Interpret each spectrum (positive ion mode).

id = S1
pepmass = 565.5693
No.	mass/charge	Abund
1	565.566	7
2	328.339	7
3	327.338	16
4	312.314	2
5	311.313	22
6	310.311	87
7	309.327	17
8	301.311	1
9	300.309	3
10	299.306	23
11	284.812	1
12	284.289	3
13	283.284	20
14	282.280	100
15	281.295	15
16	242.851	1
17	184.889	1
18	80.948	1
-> [M+H]+ of C36H72N2O2; probably N-[2-(hexadecanoylamino)ethyl]octadecanamide, CCCCCCCCCCCCCCCCCC(=O)NCCNC(=O)CCCCCCCCCCCCCCC or a near isomer. Confidence 0.73. RT 9.4 min.
Chance of each structure for C36H72N2O2 [M+H]+: N-[2-(hexadecanoylamino)ethyl]octadecanamide, CCCCCCCCCCCCCCCCCC(=O)NCCNC(=O)CCCCCCCCCCCCCCC (73%) | something else (27%)
Annotated peaks: 281.295 C18H37N2+ | 282.280 C18H36NO+ | 299.306 C18H39N2O+ | 309.327 C20H41N2+ | 310.311 C20H40NO+ | 327.338 C20H43N2O+ | 565.566 C36H73N2O2+ (precursor)

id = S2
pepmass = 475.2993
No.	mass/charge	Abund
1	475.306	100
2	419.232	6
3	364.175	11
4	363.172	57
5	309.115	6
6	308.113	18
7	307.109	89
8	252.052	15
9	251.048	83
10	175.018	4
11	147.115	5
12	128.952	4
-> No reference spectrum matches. Tentative formulas, best first: C28H44O4P+ (58% of fragment height). RT 7.8 min.

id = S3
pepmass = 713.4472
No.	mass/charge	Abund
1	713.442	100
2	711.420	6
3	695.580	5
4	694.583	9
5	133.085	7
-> Best ion formula, uncertain: C36H66NaO12+. Another ion of the same compound would help confirm this. RT 8.7 min.

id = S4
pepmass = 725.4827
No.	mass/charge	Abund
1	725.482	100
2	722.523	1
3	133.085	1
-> Composition C38H70NaO11+; not identified further. Another ion of the same compound would help confirm this. RT 7.7 min.

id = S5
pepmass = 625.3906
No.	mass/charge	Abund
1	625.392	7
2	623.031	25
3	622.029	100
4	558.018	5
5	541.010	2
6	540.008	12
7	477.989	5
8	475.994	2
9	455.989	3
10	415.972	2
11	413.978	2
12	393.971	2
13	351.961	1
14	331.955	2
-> Best ion formula, uncertain: C32H58NaO10+. Another ion of the same compound would help confirm this. Much of the strong signal is not assigned to this ion. RT 9.2 min.

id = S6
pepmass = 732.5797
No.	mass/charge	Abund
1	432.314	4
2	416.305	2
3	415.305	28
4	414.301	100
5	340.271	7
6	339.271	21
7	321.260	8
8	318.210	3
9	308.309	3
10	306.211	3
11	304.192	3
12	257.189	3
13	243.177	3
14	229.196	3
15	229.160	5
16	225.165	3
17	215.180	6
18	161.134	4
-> C44H78NO7+; most likely C44H77NO7 as [M+H]+. No structure assigned. Confidence 0.85. RT 9.0 min.
Chance of each structure for C44H77NO7 [M+H]+: CCCCCCC(O)CCCCCCCCCCC(=O)OC1CCC2(C)C(CCC3C2CC(O)C2(C)C(C(C)CCC(=O)NCC(=O)O)CCC32)C1 (in silico) (16%) | something else (84%)
Annotated peaks: 215.180 C16H23+ | 229.160 C16H21O+ | 321.260 C24H33+ | 414.301 C26H40NO3+

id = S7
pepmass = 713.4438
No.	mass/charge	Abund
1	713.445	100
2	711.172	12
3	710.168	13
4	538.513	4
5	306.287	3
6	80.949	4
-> Best ion formula, uncertain: C36H66NaO12+. Another ion of the same compound would help confirm this. RT 9.3 min.

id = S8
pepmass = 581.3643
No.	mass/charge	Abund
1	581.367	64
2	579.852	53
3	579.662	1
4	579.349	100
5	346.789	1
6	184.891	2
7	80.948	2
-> Best ion formula, uncertain: C40H45N4+. RT 8.9 min.

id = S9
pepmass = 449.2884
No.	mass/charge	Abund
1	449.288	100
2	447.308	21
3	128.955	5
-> Composition C24H42NaO6+; not identified further. Another ion of the same compound would help confirm this. RT 7.5 min.

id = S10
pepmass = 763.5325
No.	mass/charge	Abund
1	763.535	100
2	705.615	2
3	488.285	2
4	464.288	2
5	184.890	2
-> Composition C42H76NaO10+; not identified further. Another ion of the same compound would help confirm this. RT 9.5 min.

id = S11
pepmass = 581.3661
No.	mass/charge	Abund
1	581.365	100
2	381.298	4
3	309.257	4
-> Best ion formula, uncertain: C30H54NaO9+. Another ion of the same compound would help confirm this. Confidence 0.69. RT 8.5 min.
Annotated peaks: 381.298 C21H42NaO4+ | 581.365 C30H54NaO9+ (precursor)

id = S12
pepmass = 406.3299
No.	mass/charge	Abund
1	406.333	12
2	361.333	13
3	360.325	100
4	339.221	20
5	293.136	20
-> Best ion formula, uncertain: C25H44NO3+. This scan alone may not settle the call. RT 8.4 min.

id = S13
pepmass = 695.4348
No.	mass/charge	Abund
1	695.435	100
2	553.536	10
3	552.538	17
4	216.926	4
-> Composition C36H64NaO11+; not identified further. Another ion of the same compound would help confirm this. RT 7.7 min.

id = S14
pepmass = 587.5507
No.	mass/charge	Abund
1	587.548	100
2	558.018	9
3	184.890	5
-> Composition C36H72N2NaO2+; not identified further. Another ion of the same compound would help confirm this. RT 9.4 min.

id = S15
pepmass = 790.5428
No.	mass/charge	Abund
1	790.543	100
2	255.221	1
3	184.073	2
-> Best ion formula, uncertain: C45H77NO8P+. This scan alone may not settle the call. Confidence 0.72. RT 9.1 min.
Annotated peaks: 184.073 C9H12O4+• | 790.543 C45H77NO8P+ (precursor)

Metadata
Organism or sample type: Homo sapiens
Instrument: maXis
Preparation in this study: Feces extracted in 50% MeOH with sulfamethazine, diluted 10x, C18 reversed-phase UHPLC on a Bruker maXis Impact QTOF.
Sample: treatment: with buffer; material: feces; clinical group: HIV infection with opioid and methamphetamine addiction; extract: 50% methanol; method: C18 RP-UHPLC, Bruker maXis Impact
Project: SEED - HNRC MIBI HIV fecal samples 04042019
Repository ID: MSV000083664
